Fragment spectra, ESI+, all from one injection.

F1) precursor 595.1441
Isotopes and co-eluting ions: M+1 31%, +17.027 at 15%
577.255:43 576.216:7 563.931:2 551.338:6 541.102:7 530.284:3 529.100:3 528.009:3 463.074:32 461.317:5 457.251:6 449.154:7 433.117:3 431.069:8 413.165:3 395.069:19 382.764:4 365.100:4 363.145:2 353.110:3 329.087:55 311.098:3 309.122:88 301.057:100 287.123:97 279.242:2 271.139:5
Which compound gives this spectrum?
Tentative composition C30H27O13+. A better scan would help confirm this. Much of the strong signal is not assigned to this ion. It comes off at 54.5 min. CE 35.

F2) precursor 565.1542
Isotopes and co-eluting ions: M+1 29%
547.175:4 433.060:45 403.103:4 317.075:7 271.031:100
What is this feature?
Composition C26H29O14+; not identified further. A better scan would help confirm this. It comes off at 54.0 min. CE 35.

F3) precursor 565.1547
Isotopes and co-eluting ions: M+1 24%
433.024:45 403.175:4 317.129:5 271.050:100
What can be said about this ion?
Tentative composition C26H29O14+. A better scan would help confirm this. Much of the strong signal is not assigned to this ion. It comes off at 53.2 min. CE 35.

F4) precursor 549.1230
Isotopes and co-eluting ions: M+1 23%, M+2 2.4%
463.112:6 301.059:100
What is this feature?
Composition C25H25O14+; not identified further. A better scan would help confirm this. Much of the strong signal is not assigned to this ion. It comes off at 52.7 min. CE 35.

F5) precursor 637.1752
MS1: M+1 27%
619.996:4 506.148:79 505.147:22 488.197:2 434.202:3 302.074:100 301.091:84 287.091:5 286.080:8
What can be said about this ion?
Tentative composition C29H33O16+. It comes off at 53.2 min. CE 35.
Peak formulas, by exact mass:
  301.091: C13H17O8+
  287.091: C16H15O5+

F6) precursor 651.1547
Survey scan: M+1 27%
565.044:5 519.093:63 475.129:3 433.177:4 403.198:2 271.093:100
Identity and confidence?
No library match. Formula candidates: C23H32N4O16P+ 0.16. It comes off at 55.5 min. CE 35.

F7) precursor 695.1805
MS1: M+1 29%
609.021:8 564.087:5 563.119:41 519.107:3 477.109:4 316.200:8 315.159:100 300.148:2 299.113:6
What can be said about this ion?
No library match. Formula candidates: C25H36N4O17P+ 0.23. It comes off at 52.4 min. CE 35.

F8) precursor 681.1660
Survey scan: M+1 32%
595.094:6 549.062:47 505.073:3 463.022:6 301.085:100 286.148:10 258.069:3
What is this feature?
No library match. Formula candidates: C22H39N2O18P2+ 0.34. It comes off at 53.4 min. CE 35.

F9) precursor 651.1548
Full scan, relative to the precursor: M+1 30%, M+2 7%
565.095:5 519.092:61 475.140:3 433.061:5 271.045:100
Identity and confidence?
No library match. Formula candidates: C23H32N4O16P+ 0.15. It comes off at 56.1 min. CE 35.

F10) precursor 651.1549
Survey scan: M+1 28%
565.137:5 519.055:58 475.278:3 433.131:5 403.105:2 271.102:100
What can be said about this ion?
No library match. Formula candidates: C27H32NaO17+ 0.13. It comes off at 54.9 min. CE 35.

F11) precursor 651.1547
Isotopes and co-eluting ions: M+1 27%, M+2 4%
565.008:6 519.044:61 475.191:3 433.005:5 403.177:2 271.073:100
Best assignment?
Composition C29H31O17+; not identified further. A better scan would help confirm this. It comes off at 53.7 min. CE 35.

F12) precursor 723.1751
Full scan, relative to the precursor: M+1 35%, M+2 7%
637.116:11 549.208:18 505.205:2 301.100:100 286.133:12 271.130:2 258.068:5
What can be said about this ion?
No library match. Formula candidates: C25H40O22P+ 0.46; C30H36NaO19+ 0.25; C37H31N4O10S+ 0.11. It comes off at 53.0 min. CE 35.

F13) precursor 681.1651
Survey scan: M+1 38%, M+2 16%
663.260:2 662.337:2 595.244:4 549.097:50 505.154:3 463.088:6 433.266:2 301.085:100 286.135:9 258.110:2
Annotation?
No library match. Formula candidates: C24H34N4O17P+ 0.12. It comes off at 55.3 min. CE 35.

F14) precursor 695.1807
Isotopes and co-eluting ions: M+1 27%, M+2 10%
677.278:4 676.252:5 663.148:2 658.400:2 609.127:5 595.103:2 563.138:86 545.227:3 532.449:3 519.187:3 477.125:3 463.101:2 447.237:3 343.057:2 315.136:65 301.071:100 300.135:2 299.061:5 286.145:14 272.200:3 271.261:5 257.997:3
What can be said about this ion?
Tentative composition C31H35O18+. It comes off at 53.6 min. CE 35.
Peak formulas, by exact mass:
  609.127: C30H25O14+ (loss of CH10O4)
  563.138: C26H27O14+ (loss of C5H8O4)
  301.071: C16H13O6+
  299.061: C9H15O11+

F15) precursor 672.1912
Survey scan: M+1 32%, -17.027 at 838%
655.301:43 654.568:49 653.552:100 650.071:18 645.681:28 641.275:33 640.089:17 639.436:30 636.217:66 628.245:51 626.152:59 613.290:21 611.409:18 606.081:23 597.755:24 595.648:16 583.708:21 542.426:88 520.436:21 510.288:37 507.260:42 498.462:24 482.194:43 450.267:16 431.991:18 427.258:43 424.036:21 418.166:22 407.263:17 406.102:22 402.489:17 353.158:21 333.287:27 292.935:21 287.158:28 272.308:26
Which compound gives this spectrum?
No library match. No formula scored well. Neutral losses: HCl to 636.217, C2H6O to 626.152. It comes off at 54.2 min. CE 35.

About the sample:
Listed for the study as a whole: Petroselinum crispum, blank sample
Acquired on: LTQ-FT (Thermo Fisher Scientific)
This injection: treatment: greenhouse grown; organism: Petroselinum crispum; tissue: shoot; cultivar: Paramount
Title: LC-MS analysis of parsley
Repository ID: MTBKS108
